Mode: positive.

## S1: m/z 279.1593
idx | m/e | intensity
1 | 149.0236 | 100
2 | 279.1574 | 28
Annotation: [M+H]+ of C16H22O4; a weak lead is Dibutyl phthalate, CCCCOC(=O)c1ccccc1C(=O)OCCCC or something close to it. Class: Benzene and substituted derivatives. RT = 13.2 min.
Fragment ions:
279.1574: precursor
149.0236: C8H5O3+
Possible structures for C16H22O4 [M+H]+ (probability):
Dibutyl phthalate, CCCCOC(=O)c1ccccc1C(=O)OCCCC, p=0.50
Diisobutyl phthalate, CC(C)COC(=O)c1ccccc1C(=O)OCC(C)C, p=0.07
MEHP, CCCCC(CC)COC(=O)c1ccccc1C(=O)O, p=0.05
other, p=0.38

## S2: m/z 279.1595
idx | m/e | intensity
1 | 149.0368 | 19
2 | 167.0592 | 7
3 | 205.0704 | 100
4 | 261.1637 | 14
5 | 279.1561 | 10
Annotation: Composition C16H23O4+; not identified further. A better scan would help confirm this. Much of the strong signal is not assigned to this ion. RT = 13.1 min

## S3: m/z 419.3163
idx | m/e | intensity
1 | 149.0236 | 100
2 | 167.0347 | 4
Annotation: Ion C26H43O4+, likely [M+H]+ of C26H42O4; structure open. Class: Benzene and substituted derivatives. RT = 13.1 min.
Fragment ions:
167.0347: C8H7O4+
149.0236: C8H5O3+
Possible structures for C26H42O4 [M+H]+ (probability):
Diisononyl phthalate, CC(C)CCCCCCOC(=O)c1ccccc1C(=O)OCCCCCCC(C)C, p=0.18
2-(16-methylheptadecoxycarbonyl)benzoic acid, CC(C)CCCCCCCCCCCCCCCOC(=O)c1ccccc1C(=O)O, p=0.05
Octyl decyl phthalate, CCCCCCCCCCOC(=O)c1ccccc1C(=O)OCCCCCCCC, p=0.05
2-octadecoxycarbonylbenzoic acid, CCCCCCCCCCCCCCCCCCOC(=O)c1ccccc1C(=O)O, p=0.04
other, p=0.68

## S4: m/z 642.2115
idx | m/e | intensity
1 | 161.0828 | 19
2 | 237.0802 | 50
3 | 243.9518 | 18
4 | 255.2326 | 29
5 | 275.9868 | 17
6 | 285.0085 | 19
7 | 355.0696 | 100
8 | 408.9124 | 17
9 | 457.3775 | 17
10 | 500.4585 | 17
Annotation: Reads as siloxane background ion. RT = 12.9 min

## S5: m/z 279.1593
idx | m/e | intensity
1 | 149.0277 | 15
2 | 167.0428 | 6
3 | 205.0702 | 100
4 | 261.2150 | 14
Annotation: Composition C16H23O4+; not identified further. A better scan would help confirm this. Much of the strong signal is not assigned to this ion. RT = 13.4 min

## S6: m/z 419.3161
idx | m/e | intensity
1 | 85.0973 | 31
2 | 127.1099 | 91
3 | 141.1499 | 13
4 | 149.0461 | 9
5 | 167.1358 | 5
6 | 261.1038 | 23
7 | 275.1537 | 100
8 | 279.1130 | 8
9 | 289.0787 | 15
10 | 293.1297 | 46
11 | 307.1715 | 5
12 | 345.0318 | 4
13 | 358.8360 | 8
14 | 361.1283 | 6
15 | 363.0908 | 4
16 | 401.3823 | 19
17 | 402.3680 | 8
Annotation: Composition C26H43O4+; not identified further. A better scan would help confirm this. Much of the strong signal is not assigned to this ion. RT = 12.9 min

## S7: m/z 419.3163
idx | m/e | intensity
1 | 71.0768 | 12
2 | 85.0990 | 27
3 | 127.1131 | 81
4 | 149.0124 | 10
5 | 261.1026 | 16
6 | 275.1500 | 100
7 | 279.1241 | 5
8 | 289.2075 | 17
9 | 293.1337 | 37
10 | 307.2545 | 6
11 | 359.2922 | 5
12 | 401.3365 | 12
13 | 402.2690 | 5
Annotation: Composition C26H43O4+; not identified further. A better scan would help confirm this. Much of the strong signal is not assigned to this ion. RT = 13.1 min

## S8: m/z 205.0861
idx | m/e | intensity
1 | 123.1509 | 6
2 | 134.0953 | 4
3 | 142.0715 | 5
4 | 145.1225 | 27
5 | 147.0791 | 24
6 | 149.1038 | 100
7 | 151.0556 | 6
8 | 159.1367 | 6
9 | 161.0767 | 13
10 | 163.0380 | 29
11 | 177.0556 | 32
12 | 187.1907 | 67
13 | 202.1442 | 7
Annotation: Ion formula probably C12H13O3+. A better scan would help confirm this. Much of the strong signal is not assigned to this ion. RT = 13.2 min

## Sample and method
MS platform: LTQ Velos ETD
Sample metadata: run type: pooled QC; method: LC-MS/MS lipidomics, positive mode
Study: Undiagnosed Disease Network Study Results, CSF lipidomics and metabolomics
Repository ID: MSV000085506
